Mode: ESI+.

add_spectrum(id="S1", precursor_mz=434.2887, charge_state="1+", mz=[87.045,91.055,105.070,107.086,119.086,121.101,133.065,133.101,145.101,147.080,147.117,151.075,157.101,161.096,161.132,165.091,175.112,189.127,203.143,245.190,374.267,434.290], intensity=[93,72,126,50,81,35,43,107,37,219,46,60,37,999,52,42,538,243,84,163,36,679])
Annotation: Low-mass fragments fit 161.132 C12H17+, 133.101 C10H13+, 119.086 C9H11+, 105.070 C8H9+, 91.055 C7H7+, 87.045 C4H7O2+. Formula candidates: C25H40NO5+ (score 0.47, explains 97%). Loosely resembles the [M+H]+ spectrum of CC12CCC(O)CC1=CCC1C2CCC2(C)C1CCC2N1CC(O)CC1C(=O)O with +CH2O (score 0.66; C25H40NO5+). RT = 408 s

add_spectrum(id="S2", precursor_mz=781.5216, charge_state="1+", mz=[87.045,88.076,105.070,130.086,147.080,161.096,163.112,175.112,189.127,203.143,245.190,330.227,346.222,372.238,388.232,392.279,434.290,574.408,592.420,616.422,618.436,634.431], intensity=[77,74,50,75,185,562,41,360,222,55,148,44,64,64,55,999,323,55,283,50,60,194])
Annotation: Low-mass fragments fit 130.086 C6H12NO2+, 88.076 C4H10NO+. RT = 358 s

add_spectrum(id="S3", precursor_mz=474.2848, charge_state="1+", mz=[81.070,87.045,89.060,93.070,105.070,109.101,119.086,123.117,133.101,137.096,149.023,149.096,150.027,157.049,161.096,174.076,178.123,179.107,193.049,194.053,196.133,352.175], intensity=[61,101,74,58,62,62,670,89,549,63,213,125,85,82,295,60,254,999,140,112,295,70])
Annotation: Tentative composition C27H40NO6+. (p = 0.86). RT = 372 s.
Peak assignments: 352.175 C18H26NO6+ loss of C9H14 | 196.133 C11H18NO2+ | 193.049 C10H9O4+ | 179.107 C11H15O2+ | 178.123 C11H16NO+ | 174.076 C7H12NO4+ | 161.096 C11H13O+ | 157.049 C7H9O4+ | 149.096 C10H13O+ | 149.023 C8H5O3+ | 137.096 C9H13O+ | 133.101 C10H13+ | 123.117 C9H15+ | 119.086 C9H11+ | 109.101 C8H13+ | 105.070 C8H9+ | 93.070 C7H9+ | 87.045 C4H7O2+ | 81.070 C6H9+

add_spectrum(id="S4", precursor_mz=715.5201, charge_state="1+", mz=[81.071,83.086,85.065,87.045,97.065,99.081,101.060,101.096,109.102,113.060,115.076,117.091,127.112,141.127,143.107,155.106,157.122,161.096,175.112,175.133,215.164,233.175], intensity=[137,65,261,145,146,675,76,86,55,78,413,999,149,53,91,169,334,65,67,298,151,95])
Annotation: [M+H]+ of C36H74O13; probably PPG (12), CC(O)COC(C)COC(C)COC(C)COC(C)COC(C)COC(C)COC(C)COC(C)COC(C)COC(C)COC(C)CO or a near isomer. Likely class: Organooxygen compounds. (p = 0.86). RT = 391 s.
Peak assignments: 233.175 C12H25O4+ | 215.164 C12H23O3+ | 175.133 C9H19O3+ | 175.112 C12H15O+ | 161.096 C11H13O+ | 157.122 C9H17O2+ | 155.106 C9H15O2+ | 143.107 C8H15O2+ | 141.127 C9H17O+ | 127.112 C8H15O+ | 117.091 C6H13O2+ | 115.076 C6H11O2+ | 113.060 C6H9O2+ | 109.102 C8H13+ | 101.096 C6H13O+ | 101.060 C5H9O2+ | 99.081 C6H11O+ | 97.065 C6H9O+ | 87.045 C4H7O2+ | 85.065 C5H9O+ | 83.086 C6H11+ | 81.071 C6H9+
Chance of each structure for C36H74O13 [M+H]+: 0.39 PPG (12), CC(O)COC(C)COC(C)COC(C)COC(C)COC(C)COC(C)COC(C)COC(C)COC(C)COC(C)COC(C)CO | 0.61 not listed

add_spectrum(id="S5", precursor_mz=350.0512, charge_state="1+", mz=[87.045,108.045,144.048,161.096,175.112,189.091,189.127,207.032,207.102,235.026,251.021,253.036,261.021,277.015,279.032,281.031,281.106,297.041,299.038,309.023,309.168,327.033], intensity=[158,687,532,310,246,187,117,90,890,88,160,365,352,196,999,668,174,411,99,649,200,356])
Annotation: Low-mass fragments fit 108.045 C6H6NO+. RT = 367 s

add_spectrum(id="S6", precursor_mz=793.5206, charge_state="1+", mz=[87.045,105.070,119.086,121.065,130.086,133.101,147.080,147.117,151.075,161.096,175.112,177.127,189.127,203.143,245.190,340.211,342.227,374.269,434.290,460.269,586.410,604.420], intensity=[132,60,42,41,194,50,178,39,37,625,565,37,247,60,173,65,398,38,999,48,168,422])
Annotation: Tentative composition C43H73N2O11+. (p = 0.60). RT = 372 s.
Peak assignments: 604.420 C35H58NO7+ loss of C8H15NO4 | 586.410 C35H56NO6+ | 460.269 C26H38NO6+ | 434.290 C25H40NO5+ | 342.227 C18H32NO5+ | 340.211 C18H30NO5+ | 245.190 C17H25O+ | 203.143 C14H19O+ | 189.127 C13H17O+ | 175.112 C12H15O+ | 161.096 C11H13O+ | 147.080 C10H11O+ | 133.101 C10H13+ | 130.086 C6H12NO2+ | 121.065 C8H9O+ | 119.086 C9H11+ | 105.070 C8H9+ | 87.045 C4H7O2+
Chance of each structure for C43H69NO11 [M+NH4]+: 0.31 C=CCC1C=C(C)CC(C)CC(OC)C2OC(O)(C(=O)N3CCCCC3C(=O)OC(C(C)=CC3CCC(O)C(OC)C3)C(C)C(O)CC1=O)C(C)CC2OC | 0.04 9-Deoxo-31-O-demethylFK506, C=CCC1C=C(C)CC(C)CC(OC)C2OC(O)(CC(=O)N3CCCCC3C(=O)OC(C(C)=CC3CCC(O)C(O)C3)C(C)C(O)CC1=O)C(C)CC2OC | 0.04 CCC1C=C(C)CC(C)CC(OC)C2OC(O)(C(=O)C(=O)N3CCCCC3C(=O)OC(C(C)=CC3CCC(O)C(OC)C3)C(C)CCC1=O)C(C)CC2OC | 0.61 not listed

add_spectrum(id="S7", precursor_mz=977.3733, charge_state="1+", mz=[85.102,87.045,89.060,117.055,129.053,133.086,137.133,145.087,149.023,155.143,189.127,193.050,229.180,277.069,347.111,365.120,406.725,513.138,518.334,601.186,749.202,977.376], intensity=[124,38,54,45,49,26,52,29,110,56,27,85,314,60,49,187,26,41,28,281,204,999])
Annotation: Tentative composition C49H62NaO19+. This ion alone may not settle the call. (p = 0.70). RT = 409 s.
Peak assignments: 977.376 C49H62NaO19+ precursor | 365.120 C16H22NaO8+ | 347.111 C16H20NaO7+ | 277.069 C12H14NaO6+ | 229.180 C13H25O3+ | 193.050 C10H9O4+ | 189.127 C13H17O+ | 155.143 C10H19O+ | 149.023 C8H5O3+ | 145.087 C7H13O3+ | 137.133 C10H17+ | 133.086 C6H13O3+ | 129.053 C4H10NaO3+ | 117.055 C5H9O3+ | 89.060 C4H9O2+ | 87.045 C4H7O2+ | 85.102 C6H13+

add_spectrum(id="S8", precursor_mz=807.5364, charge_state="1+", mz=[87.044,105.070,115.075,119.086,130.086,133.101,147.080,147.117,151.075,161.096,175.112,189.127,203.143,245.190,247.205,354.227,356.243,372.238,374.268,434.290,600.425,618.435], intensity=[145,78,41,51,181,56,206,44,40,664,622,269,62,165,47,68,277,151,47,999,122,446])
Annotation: Low-mass fragments fit 133.101 C10H13+, 130.086 C6H12NO2+, 119.086 C9H11+, 105.070 C8H9+, 87.044 C4H7O2+. RT = 375 s

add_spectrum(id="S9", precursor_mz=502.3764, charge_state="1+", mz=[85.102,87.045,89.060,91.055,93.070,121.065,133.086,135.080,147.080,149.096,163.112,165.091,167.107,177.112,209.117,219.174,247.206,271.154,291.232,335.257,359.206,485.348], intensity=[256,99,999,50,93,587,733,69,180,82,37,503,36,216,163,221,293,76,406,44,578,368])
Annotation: Low-mass fragments fit 149.096 C10H13O+, 135.080 C9H11O+, 133.086 C6H13O3+, 121.065 C8H9O+, 93.070 C7H9+, 89.060 C4H9O2+, 85.102 C6H13+. Possible markers: 133.086 (polyethylene glycol unit), 89.060 (polyethylene glycol unit). RT = 415 s

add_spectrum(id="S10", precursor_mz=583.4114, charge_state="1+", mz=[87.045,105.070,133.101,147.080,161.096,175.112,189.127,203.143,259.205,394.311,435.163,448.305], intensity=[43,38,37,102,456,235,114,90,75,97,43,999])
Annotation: Formula candidates: C35H55N2O5+ (score 0.18, explains 94%). RT = 376 s

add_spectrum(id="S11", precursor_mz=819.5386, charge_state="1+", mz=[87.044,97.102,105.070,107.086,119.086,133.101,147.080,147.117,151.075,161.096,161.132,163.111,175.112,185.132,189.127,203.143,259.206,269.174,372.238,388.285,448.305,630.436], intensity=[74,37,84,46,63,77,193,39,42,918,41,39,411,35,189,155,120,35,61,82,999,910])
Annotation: Low-mass fragments fit 133.101 C10H13+, 119.086 C9H11+, 105.070 C8H9+, 87.044 C4H7O2+. RT = 383 s

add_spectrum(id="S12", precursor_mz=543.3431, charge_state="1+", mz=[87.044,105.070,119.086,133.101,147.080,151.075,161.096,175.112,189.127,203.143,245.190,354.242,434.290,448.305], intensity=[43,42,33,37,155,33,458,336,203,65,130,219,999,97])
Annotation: Formula candidates: C31H47N2O6+ (score 0.58, explains 98%). If C31H47N2O6+: assigned ions: 448.305 C26H42NO5+, 434.290 C25H40NO5+, 354.242 C23H32NO2+, 245.190 C17H25O+, 203.143 C14H19O+, 189.127 C13H17O+, 175.112 C12H15O+, 161.096 C11H13O+, 147.080 C10H11O+, 105.070 C8H9+, 87.044 C4H7O2+. RT = 362 s

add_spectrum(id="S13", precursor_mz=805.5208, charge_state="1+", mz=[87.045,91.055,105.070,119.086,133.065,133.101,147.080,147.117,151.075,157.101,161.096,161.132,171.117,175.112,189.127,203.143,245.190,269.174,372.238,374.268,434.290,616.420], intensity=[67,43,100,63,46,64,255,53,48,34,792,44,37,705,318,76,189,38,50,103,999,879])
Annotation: Low-mass fragments fit 147.117 C11H15+, 133.101 C10H13+, 119.086 C9H11+, 105.070 C8H9+, 87.045 C4H7O2+. RT = 378 s

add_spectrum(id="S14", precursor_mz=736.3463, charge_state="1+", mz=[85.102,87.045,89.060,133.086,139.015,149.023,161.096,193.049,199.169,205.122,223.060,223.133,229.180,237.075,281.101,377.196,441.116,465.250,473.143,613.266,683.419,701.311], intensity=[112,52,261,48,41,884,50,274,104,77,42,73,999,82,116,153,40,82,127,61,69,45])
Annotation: Low-mass fragments fit 89.060 C4H9O2+, 85.102 C6H13+. Possible markers: 89.060 (polyethylene glycol unit). RT = 406 s

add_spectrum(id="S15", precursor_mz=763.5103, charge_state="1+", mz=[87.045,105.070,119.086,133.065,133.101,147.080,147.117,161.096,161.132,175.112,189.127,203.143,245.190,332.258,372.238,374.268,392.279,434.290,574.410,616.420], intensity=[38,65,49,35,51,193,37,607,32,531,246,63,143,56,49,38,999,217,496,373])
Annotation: Low-mass fragments fit 133.101 C10H13+, 105.070 C8H9+. RT = 374 s

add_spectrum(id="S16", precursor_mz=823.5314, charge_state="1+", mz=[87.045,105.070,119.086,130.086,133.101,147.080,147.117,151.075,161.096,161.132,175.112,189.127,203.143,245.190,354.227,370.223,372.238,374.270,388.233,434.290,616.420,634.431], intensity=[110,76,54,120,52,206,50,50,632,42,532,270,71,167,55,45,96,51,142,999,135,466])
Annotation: Tentative composition C44H75N2O12+. (p = 0.82). RT = 365 s.
Peak assignments: 634.431 C36H60NO8+ loss of C8H15NO4 | 616.420 C36H58NO7+ | 434.290 C25H40NO5+ | 388.233 C19H34NO7+ | 374.270 C23H36NO3+ | 372.238 C19H34NO6+ | 370.223 C19H32NO6+ | 354.227 C19H32NO5+ | 245.190 C17H25O+ | 203.143 C14H19O+ | 189.127 C13H17O+ | 175.112 C12H15O+ | 161.132 C12H17+ | 161.096 C11H13O+ | 151.075 C9H11O2+ | 147.117 C11H15+ | 147.080 C10H11O+ | 133.101 C10H13+ | 130.086 C6H12NO2+ | 119.086 C9H11+ | 105.070 C8H9+ | 87.045 C4H7O2+
Chance of each structure for C44H71NO12 [M+NH4]+: 0.38 Tsukubamycin B, CCCC1C=C(C)CC(C)CC(OC)C2OC(O)(C(=O)C(=O)N3CCCCC3C(=O)OC(C(C)=CC3CCC(O)C(OC)C3)C(C)C(O)CC1=O)C(C)CC2OC | 0.13 C=CCC1C=C(C)CC(C)CC(OC)C2OC(O)(C(=O)C(=O)NCCCCCC(=O)OC(C(C)=CC3CCC(O)C(OC)C3)C(C)C(O)CC1=O)C(C)CC2OC | 0.07 9-hydroxy-tacrolimus, C=CCC1C=C(C)CC(C)CC(OC)C2OC(O)(C(C)CC2OC)C(O)C(=O)N2CCCCC2C(=O)OC(C(C)=CC2CCC(O)C(OC)C2)C(C)C(O)CC1=O | 0.06 CCC1CC(C)=CC(CC)C(=O)CC(O)C(C)C(C(C)=CC2CCC(O)C(OC)C2)OC(=O)C2CCCCN2C(=O)C(=O)C2(O)OC(C(OC)C1)C(OC)CC2C | 0.36 not listed

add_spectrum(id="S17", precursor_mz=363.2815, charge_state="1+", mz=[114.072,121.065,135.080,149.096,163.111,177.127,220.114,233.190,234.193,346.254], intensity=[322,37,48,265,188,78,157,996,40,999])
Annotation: Precursor loses NH3 to 346.254. Low-mass fragments fit 163.111 C11H15O+, 149.096 C10H13O+. RT = 389 s

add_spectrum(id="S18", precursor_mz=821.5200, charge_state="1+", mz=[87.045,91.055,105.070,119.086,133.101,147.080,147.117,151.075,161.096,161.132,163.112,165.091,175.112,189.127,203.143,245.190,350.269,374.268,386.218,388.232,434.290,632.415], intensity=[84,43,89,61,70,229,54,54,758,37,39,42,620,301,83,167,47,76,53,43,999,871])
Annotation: Low-mass fragments fit 147.117 C11H15+, 133.101 C10H13+, 119.086 C9H11+, 105.070 C8H9+. RT = 372 s

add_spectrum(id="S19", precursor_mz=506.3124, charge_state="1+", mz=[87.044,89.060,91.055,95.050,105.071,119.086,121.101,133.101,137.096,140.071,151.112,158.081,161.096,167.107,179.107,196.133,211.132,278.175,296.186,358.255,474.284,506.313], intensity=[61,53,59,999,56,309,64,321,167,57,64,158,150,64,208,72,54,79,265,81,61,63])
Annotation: Low-mass fragments fit 167.107 C10H15O2+, 158.081 C7H12NO3+, 151.112 C10H15O+, 140.071 C7H10NO2+, 137.096 C9H13O+, 133.101 C10H13+, 121.101 C9H13+, 119.086 C9H11+, 95.050 C6H7O+, 87.044 C4H7O2+. Formula candidates: C28H44NO7+ (score 0.14, explains 90%). RT = 355 s

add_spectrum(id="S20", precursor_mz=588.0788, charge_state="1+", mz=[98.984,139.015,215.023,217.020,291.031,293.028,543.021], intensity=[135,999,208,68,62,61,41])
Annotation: Formula candidates: C24H25NNaO11P2+ (score 0.09, explains 100%). RT = 387 s

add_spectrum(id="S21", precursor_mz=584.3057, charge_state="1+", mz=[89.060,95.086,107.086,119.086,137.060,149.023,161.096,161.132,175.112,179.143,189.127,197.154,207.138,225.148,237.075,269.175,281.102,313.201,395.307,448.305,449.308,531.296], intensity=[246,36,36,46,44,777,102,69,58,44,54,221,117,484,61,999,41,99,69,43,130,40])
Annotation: Formula candidates: C29H46NO11+ (score 0.72, explains 89%). If C29H46NO11+: main product ions: 448.305 C26H42NO5+, 313.201 C17H29O5+, 281.102 C14H17O6+, 269.175 C15H25O4+, 237.075 C12H13O5+, 225.148 C13H21O3+, 207.138 C13H19O2+, 197.154 C12H21O2+, 189.127 C13H17O+, 179.143 C12H19O+, 175.112 C12H15O+, 161.132 C12H17+, 161.096 C11H13O+, 149.023 C8H5O3+, 137.060 C8H9O2+, 119.086 C9H11+, 89.060 C4H9O2+. RT = 372 s

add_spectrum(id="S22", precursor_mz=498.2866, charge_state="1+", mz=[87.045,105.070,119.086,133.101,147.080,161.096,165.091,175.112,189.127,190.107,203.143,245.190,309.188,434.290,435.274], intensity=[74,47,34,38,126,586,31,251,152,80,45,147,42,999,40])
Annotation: Low-mass fragments fit 87.045 C4H7O2+. Formula candidates: C26H44NO6S+ (score 0.33, explains 100%). RT = 366 s

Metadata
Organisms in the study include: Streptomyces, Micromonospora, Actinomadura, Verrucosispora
MS platform: Q Exactive
Medium: medium A1
Extract: ethyl acetate
Method: Q Exactive, C18, positive mode
Strain: PTE-001
Material: bacterial culture crude extract
Time: 7 days
Study: Bacterial extracts from Spur Estremadura
